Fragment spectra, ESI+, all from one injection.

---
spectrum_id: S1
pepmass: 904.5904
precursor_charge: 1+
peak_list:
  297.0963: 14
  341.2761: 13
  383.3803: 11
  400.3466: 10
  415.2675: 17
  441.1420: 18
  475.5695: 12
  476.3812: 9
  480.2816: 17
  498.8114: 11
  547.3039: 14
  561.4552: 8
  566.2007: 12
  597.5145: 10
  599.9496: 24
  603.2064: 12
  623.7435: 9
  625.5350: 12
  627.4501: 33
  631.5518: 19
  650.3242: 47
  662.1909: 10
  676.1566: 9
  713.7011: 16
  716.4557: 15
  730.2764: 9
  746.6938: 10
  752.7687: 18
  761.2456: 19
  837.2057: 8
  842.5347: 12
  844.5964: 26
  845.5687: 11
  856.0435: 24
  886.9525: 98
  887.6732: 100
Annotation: Best ion formula, uncertain: C47H87NO13P+. This scan alone may not settle the call. Some main peaks are unassigned, so the spectrum may be mixed. Observed at 17.0 min.

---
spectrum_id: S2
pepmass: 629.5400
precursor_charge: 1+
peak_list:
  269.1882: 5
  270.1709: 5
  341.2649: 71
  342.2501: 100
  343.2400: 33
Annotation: Best ion formula, uncertain: C41H71O4+. The selected precursor is its M+2 isotope peak. Observed at 17.1 min.

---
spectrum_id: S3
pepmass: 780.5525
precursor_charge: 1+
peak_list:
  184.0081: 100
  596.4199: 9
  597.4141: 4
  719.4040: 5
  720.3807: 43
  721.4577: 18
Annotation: Best ion formula, uncertain: C44H79NO8P+. Observed at 17.1 min.

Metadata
Species: Homo sapiens
Instrument: LTQ Velos ETD
Preparation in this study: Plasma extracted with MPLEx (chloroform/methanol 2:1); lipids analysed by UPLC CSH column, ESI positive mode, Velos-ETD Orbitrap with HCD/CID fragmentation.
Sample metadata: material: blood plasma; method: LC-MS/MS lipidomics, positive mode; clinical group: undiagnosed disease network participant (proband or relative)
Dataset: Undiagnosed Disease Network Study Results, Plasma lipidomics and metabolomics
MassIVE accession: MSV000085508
